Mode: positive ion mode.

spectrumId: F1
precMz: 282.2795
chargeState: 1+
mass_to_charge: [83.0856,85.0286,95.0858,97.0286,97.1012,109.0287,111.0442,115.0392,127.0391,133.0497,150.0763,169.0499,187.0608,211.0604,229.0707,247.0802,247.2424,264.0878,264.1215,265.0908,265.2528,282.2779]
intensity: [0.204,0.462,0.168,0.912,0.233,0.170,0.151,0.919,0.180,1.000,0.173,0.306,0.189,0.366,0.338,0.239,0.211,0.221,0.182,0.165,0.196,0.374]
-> Ion formula C18H36NO+; adduct and structure open. This scan alone may not settle the call. Retention time: 0.9 min.

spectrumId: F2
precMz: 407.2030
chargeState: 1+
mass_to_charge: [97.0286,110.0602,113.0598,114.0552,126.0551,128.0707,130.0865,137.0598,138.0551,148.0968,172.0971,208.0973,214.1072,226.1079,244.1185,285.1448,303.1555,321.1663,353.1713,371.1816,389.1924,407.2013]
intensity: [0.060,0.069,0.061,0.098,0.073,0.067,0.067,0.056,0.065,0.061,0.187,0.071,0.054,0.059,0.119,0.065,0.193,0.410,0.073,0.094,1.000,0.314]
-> Tentative formulas, best first: C17H31N2O9+ 0.76. If right, neutral C17H30N2O9, [M+H]+. Assuming C17H31N2O9+: main product ions: 389.1924 C17H29N2O8+, 371.1816 C17H27N2O7+, 353.1713 C17H25N2O6+, 321.1663 C13H25N2O7+, 303.1555 C13H23N2O6+, 285.1448 C13H21N2O5+, 244.1185 C11H18NO5+, 226.1079 C11H16NO4+, 214.1072 C10H16NO4+, 208.0973 C11H14NO3+, 172.0971 C8H14NO3+, 148.0968 C6H14NO3+, 138.0551 C7H8NO2+, 137.0598 C8H9O2+, 130.0865 C6H12NO2+, 128.0707 C6H10NO2+, 126.0551 C6H8NO2+, 114.0552 C5H8NO2+, 113.0598 C6H9O2+, 110.0602 C6H8NO+, 97.0286 C5H5O2+. Neutral losses: H2O to 389.1924. Retention time: 0.9 min.

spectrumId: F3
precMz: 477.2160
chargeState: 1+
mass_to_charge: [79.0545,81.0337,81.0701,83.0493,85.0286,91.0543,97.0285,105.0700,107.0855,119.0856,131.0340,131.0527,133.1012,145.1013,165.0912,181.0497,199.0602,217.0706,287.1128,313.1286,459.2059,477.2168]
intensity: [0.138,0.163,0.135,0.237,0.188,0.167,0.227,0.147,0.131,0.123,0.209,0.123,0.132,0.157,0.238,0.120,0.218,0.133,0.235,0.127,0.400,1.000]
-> Tentative formulas, best first: C22H39O7P2+ 0.54; C22H37O9S+ 0.12. If right, neutral C22H38O7P2, [M+H]+. Assuming C22H39O7P2+: main product ions: 459.2059 C22H37O6P2+, 181.0497 C9H9O4+, 165.0912 C10H13O2+, 145.1013 C11H13+, 133.1012 C10H13+, 131.0340 C5H7O4+, 119.0856 C9H11+, 107.0855 C8H11+, 105.0700 C8H9+, 97.0285 C5H5O2+, 91.0543 C7H7+, 85.0286 C4H5O2+, 83.0493 C5H7O+, 81.0701 C6H9+, 81.0337 C5H5O+, 79.0545 C6H7+. Neutral losses: H2O to 459.2059. Retention time: 0.9 min.

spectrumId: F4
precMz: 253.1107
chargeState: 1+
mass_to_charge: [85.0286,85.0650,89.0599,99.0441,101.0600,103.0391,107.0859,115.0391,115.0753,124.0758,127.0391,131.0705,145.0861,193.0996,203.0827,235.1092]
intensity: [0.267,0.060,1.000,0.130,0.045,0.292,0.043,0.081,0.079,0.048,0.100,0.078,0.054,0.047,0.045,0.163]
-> Tentative formulas, best first: C10H21O5S+ 0.53. If right, neutral C10H20O5S, [M+H]+. Assuming C10H21O5S+: assigned ions: 145.0861 C7H13O3+, 131.0705 C6H11O3+, 127.0391 C6H7O3+, 115.0753 C6H11O2+, 115.0391 C5H7O3+, 107.0859 C8H11+, 103.0391 C4H7O3+, 101.0600 C5H9O2+, 99.0441 C5H7O2+, 89.0599 C4H9O2+, 85.0650 C5H9O+, 85.0286 C4H5O2+. Retention time: 1.0 min.

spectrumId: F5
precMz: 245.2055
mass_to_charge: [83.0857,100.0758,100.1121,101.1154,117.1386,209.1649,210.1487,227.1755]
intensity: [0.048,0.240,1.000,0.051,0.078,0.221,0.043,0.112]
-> C12H26N3O2+; most likely C12H25N3O2 as [M+H]+. No structure assigned. What was isolated is the M+1 isotope of that ion. Retention time: 1.0 min.

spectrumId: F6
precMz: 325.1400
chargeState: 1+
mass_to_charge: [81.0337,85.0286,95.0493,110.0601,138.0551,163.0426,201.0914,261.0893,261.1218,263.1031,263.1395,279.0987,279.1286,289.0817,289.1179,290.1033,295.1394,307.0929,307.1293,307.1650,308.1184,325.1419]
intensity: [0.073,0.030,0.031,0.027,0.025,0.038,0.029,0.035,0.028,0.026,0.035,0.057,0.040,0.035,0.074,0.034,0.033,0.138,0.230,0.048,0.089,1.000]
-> Neutral losses: H2O to 307.1293, H2O + NH3 to 290.1033, 2 H2O to 289.1179, C2H6O to 279.0987. Low-mass fragments fit 138.0551 C7H8NO2+, 110.0601 C6H8NO+, 95.0493 C6H7O+, 85.0286 C4H5O2+, 81.0337 C5H5O+. Retention time: 1.0 min.

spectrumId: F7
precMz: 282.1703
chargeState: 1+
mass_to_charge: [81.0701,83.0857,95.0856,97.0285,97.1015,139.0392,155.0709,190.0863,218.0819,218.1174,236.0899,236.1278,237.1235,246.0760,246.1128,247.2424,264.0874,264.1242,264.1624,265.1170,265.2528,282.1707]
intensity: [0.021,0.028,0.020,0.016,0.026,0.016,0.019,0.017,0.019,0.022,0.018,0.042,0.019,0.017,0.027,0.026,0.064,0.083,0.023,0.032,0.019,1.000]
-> Tentative composition C15H24NO4+. Retention time: 1.1 min.
Assigned peaks: 282.1707 C15H24NO4+ precursor; 236.1278 C13H18NO3+; 218.1174 C13H16NO2+; 155.0709 C8H11O3+; 139.0392 C7H7O3+; 97.1015 C7H13+; 97.0285 C5H5O2+; 95.0856 C7H11+; 83.0857 C6H11+; 81.0701 C6H9+

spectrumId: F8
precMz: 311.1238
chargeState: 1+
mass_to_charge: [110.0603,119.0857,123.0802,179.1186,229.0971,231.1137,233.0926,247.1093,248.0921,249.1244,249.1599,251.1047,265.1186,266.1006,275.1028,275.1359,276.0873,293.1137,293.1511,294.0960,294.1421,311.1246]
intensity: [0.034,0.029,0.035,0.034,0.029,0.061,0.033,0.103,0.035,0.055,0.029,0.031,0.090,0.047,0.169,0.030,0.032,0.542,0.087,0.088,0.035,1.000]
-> C14H19N2O6+; most likely C14H18N2O6 as [M+H]+. No structure assigned. Retention time: 1.1 min.
Assigned peaks: 311.1246 C14H19N2O6+ precursor; 293.1137 C14H17N2O5+; 276.0873 C14H14NO5+; 275.1028 C14H15N2O4+; 265.1186 C13H17N2O4+; 249.1244 C13H17N2O3+; 248.0921 C13H14NO4+; 233.0926 C12H13N2O3+; 231.1137 C13H15N2O2+; 229.0971 C13H13N2O2+; 179.1186 C10H15N2O+; 123.0802 C8H11O+; 119.0857 C9H11+; 110.0603 C6H8NO+

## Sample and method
Source given for the study: environmental samples
Acquired on: Q Exactive
Study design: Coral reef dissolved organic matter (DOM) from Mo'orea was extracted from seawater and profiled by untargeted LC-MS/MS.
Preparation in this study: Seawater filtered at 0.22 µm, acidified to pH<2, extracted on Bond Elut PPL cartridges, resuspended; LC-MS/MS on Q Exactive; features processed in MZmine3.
Method: Q Exactive LC-MS/MS, PPL extract
Material: seawater DOM (PPL extract)
Setting: coral reef, Mo'orea
Data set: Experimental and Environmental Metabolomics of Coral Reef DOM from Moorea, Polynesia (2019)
